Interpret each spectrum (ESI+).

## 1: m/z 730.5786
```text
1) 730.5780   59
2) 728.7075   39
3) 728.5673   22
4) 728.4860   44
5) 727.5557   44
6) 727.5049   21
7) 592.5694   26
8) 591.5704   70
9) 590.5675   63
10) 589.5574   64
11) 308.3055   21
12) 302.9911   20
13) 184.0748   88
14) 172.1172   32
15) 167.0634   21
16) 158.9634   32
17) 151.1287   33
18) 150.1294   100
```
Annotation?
Tentative composition C41H81NO7P+. Observed at 871 s.

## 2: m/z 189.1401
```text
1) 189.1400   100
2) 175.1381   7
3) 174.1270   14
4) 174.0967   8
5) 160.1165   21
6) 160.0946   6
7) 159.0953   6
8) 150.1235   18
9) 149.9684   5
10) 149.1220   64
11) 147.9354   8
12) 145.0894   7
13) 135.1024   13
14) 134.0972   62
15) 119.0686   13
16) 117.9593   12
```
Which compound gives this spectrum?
Tentative composition C12H17N2+. This scan alone may not settle the call. Observed at 871 s.

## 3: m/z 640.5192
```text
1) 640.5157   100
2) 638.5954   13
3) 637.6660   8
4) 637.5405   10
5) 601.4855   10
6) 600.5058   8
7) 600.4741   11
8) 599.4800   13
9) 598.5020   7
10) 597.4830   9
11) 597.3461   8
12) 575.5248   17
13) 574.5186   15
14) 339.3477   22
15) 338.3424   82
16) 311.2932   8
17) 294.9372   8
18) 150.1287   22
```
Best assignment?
Candidate ion formulas, none certain: C37H70NO7+, score 0.25. Low-mass fragments fit 150.1287 C10H16N+. Observed at 865 s.

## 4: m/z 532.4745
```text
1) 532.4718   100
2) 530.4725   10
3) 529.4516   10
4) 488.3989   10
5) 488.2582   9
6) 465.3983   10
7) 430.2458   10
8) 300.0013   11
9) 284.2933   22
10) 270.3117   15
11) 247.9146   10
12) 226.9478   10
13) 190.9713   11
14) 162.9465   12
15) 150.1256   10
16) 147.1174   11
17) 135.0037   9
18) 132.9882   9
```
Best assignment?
Tentative composition C34H62NO3+. Observed at 867 s.

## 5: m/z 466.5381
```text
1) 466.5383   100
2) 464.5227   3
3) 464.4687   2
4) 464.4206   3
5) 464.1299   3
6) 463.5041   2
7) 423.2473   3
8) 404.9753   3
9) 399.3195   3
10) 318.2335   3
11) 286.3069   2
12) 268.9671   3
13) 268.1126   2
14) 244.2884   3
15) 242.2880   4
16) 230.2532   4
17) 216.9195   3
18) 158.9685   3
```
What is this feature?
Tentative composition C32H68N+. This scan alone may not settle the call. Observed at 871 s.

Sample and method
Source: Streptococcus gordonii
Instrument: maXis
Sample metadata: material: biofilm extract
Title: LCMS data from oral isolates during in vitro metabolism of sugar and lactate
Keywords: oral bacteria
